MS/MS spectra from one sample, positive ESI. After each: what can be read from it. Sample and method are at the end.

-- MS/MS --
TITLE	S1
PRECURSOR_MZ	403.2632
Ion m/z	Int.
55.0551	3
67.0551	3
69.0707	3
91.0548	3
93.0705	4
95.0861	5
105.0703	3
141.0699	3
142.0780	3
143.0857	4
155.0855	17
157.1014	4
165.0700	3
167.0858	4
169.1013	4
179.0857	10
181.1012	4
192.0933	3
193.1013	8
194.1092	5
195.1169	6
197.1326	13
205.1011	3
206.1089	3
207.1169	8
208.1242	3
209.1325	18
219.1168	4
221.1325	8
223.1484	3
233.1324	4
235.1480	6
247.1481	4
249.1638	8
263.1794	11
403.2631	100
Small ions: 169.1013 C13H13+, 157.1014 C12H13+, 155.0855 C12H11+, 143.0857 C11H11+, 95.0861 C7H11+. Formula candidates: C28H35O2+ (100% of fragment height). Energy setting: 27.5.

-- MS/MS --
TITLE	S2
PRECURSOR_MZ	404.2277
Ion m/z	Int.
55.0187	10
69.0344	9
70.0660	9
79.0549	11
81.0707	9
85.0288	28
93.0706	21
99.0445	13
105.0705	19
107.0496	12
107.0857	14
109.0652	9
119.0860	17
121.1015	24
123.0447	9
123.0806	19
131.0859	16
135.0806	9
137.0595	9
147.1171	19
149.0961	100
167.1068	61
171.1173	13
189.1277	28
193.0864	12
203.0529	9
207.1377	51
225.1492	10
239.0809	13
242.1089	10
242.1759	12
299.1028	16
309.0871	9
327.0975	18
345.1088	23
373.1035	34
Mass differences fit C6H10O5 to 242.1759. Best ion formula, uncertain: C19H34NO8+. Energy setting: 27.5.
Possible structures for C19H30O8 [M+NH4]+ (probability): CC(=O)C=CC12OC1(C)CC(OC1OC(CO)C(O)C(O)C1O)CC2(C)C, p=0.15 | CC(=O)CCC1=C(C)C(=O)C(OC2OC(CO)C(O)C(O)C2O)CC1(C)C, p=0.07 | Citroside A, CC(=O)C=C=C1C(C)(C)CC(O)CC1(C)OC1OC(CO)C(O)C(O)C1O, p=0.07 | CC(=O)C=CC1=C(C)C(OC2OC(CO)C(O)C(O)C2O)C(O)CC1(C)C, p=0.06 | Sonchuionoside C, CC(=O)C=CC1=C(C)C(O)C(OC2OC(CO)C(O)C(O)C2O)CC1(C)C, p=0.05 | something else, p=0.60

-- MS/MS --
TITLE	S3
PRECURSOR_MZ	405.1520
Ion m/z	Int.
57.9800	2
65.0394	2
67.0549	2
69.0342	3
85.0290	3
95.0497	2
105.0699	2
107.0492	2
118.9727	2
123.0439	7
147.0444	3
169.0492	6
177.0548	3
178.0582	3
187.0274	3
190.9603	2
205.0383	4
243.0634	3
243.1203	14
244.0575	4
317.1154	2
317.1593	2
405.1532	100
Best ion formula, uncertain: C19H26NaO8+. Energy setting: 27.5.

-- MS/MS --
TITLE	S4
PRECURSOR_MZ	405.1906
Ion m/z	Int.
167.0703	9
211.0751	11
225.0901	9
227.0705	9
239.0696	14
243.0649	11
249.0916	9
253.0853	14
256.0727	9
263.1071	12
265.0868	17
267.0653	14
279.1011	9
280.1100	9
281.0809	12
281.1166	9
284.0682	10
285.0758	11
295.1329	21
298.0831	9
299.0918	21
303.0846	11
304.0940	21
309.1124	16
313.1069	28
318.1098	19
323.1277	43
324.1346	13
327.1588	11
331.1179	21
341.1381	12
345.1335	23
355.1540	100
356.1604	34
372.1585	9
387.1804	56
Mass differences fit H2O to 387.1804. [M+H]+ of C22H28O7; a weak lead is COc1cc2c(c(O)c1OC)-c1c(cc(O)c(OC)c1OC)CC(C)C(C)(O)C2 or something close to it. Energy setting: 27.5.

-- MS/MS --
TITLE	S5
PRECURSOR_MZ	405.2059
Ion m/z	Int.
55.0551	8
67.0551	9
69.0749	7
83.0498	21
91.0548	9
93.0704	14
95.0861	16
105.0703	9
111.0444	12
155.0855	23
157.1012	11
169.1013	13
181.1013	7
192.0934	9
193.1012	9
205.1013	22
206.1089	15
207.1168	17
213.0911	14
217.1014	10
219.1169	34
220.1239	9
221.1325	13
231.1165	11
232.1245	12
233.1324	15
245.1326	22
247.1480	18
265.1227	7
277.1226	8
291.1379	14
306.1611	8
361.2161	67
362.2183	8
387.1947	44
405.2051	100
Mass differences fit CO2 to 361.2161. Best ion formula, uncertain: C26H29O4+. Energy setting: 27.5.

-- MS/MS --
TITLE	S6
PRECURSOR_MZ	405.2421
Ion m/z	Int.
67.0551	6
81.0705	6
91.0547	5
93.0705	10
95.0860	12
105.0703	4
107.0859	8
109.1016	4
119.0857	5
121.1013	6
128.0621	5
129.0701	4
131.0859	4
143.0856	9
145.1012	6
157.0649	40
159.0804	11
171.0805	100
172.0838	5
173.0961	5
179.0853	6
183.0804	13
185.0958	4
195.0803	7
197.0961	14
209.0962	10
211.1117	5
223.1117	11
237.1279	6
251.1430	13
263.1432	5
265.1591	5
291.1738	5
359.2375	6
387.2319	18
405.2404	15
Mass differences fit H2O to 387.2319. Best ion formula, uncertain: C27H33O3+. Energy setting: 27.5.

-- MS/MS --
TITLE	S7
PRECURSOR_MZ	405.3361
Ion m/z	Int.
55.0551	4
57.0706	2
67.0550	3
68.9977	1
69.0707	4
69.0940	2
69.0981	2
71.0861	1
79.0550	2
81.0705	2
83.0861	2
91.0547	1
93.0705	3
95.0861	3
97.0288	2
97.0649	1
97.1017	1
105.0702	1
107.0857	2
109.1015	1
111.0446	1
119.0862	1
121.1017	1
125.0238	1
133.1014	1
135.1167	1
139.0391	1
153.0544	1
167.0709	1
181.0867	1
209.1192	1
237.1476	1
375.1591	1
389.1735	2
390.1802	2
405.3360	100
Ion C26H45O3+, likely [M+H]+ of C26H44O3; structure open. Energy setting: 27.5.
Possible structures for C26H44O3 [M+H]+ (probability): CCCCCCCCC=CCCCCCCCCCCCc1cc(O)cc(=O)o1 (in silico), p=0.18 | something else, p=0.82

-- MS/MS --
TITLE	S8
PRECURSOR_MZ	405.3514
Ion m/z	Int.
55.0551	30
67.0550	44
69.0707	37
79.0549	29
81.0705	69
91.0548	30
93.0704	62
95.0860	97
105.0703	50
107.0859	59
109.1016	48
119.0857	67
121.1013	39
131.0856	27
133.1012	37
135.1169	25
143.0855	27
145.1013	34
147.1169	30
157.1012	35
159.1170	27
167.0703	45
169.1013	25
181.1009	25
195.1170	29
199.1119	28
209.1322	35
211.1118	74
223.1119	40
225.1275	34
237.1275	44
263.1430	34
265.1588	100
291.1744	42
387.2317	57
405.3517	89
Small ions: 119.0857 C9H11+, 107.0859 C8H11+, 95.0860 C7H11+, 93.0704 C7H9+, 81.0705 C6H9+. Energy setting: 27.5.

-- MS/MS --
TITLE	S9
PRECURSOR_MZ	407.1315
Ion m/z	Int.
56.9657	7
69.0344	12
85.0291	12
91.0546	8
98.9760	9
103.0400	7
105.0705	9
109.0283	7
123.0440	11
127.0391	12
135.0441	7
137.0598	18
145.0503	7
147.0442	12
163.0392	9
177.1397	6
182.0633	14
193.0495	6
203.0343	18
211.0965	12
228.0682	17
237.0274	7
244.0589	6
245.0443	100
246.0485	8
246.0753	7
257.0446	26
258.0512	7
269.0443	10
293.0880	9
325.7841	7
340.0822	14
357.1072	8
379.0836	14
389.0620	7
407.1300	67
Small ions: 127.0391 C6H7O3+, 123.0440 C7H7O2+, 109.0283 C6H5O2+, 105.0705 C8H9+, 91.0546 C7H7+. Energy setting: 27.5.

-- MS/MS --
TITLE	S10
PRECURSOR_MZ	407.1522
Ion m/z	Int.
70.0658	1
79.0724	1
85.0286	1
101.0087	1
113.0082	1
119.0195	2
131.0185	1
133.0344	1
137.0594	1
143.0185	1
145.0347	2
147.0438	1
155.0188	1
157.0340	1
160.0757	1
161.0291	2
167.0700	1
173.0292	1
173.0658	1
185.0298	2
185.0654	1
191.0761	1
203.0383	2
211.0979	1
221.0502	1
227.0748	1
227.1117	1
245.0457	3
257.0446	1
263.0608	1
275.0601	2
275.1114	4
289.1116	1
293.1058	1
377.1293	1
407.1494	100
Mass differences fit C5H8O4 to 275.1114. Small ions: 85.0286 C4H5O2+, 70.0658 C4H8N+. Energy setting: 27.5.

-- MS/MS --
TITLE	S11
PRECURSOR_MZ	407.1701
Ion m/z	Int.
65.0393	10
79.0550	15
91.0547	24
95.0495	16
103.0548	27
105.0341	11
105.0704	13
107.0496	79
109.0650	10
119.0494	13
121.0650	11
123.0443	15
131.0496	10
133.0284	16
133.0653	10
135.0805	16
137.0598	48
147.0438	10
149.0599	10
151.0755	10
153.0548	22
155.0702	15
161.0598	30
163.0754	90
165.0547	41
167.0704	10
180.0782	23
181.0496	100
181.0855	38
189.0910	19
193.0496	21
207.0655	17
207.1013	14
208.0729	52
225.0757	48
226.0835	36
[M+H]+ of C21H26O8; a weak lead is COc1cc(CCCO)ccc1OC(CO)C(=O)c1cc(OC)c(O)c(OC)c1 or something close to it. Energy setting: 27.5.
Possible structures for C21H26O8 [M+H]+ (probability): COc1cc(CCCO)ccc1OC(CO)C(=O)c1cc(OC)c(O)c(OC)c1, p=0.38 | something else, p=0.62

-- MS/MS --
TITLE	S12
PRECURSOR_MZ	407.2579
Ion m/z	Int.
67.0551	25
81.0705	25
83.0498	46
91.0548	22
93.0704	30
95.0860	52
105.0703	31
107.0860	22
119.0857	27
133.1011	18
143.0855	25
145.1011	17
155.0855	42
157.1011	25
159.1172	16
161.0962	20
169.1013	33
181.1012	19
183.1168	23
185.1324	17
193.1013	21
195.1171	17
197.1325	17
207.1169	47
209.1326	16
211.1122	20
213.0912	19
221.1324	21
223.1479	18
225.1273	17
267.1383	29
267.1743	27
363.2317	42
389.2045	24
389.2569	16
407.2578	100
Best ion formula, uncertain: C27H35O3+. Energy setting: 27.5.

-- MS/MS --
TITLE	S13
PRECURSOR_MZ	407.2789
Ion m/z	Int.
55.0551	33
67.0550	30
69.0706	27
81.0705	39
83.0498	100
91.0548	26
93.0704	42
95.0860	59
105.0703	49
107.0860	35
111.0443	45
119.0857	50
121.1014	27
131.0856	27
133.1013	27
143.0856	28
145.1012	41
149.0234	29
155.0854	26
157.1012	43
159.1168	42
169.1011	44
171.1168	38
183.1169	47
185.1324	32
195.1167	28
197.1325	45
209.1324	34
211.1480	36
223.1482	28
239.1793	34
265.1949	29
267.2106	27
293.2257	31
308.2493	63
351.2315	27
Likely 3-Dehydrocholic acid, CC(CCC(=O)O)C1CCC2C3C(O)CC4CC(=O)CCC4(C)C3CC(O)C12C or a close isomer (C24H38O5, [M+H]+). Energy setting: 27.5.
Possible structures for C24H38O5 [M+H]+ (probability): 3-Dehydrocholic acid, CC(CCC(=O)O)C1CCC2C3C(O)CC4CC(=O)CCC4(C)C3CC(O)C12C, p=0.27 | something else, p=0.73

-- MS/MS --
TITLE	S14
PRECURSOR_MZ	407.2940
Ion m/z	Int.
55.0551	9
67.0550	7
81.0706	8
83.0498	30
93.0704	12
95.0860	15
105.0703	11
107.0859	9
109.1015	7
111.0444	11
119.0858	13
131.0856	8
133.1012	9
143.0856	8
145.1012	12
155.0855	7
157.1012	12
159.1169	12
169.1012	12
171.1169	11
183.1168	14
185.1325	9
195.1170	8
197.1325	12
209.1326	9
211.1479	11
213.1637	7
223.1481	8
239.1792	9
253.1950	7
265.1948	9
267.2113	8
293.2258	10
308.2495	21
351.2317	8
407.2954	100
Mass differences fit C4H8 to 351.2317. Best ion formula, uncertain: C28H39O2+. Energy setting: 27.5.

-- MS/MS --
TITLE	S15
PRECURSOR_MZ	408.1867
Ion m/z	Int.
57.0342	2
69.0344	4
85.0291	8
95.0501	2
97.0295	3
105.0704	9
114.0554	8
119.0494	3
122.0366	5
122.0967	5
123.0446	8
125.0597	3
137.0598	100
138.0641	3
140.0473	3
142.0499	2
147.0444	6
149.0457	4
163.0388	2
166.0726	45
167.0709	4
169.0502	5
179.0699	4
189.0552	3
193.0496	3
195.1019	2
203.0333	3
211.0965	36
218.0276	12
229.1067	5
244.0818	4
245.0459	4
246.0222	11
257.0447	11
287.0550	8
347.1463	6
Ion C17H30NO10+, likely [M+NH4]+ of C17H26O10; structure open. Energy setting: 27.5.

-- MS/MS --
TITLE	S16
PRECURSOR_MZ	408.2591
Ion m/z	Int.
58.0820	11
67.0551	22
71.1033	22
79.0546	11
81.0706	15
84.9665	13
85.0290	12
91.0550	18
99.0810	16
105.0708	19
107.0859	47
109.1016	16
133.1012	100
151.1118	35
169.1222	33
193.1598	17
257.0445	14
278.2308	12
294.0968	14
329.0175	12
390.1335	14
Ion C19H38NO8+, likely [M+NH4]+ of C19H34O8; structure open. Energy setting: 27.5.

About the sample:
Species named by the depositors: Schisandra chinensis
Instrument: Q Exactive
Project: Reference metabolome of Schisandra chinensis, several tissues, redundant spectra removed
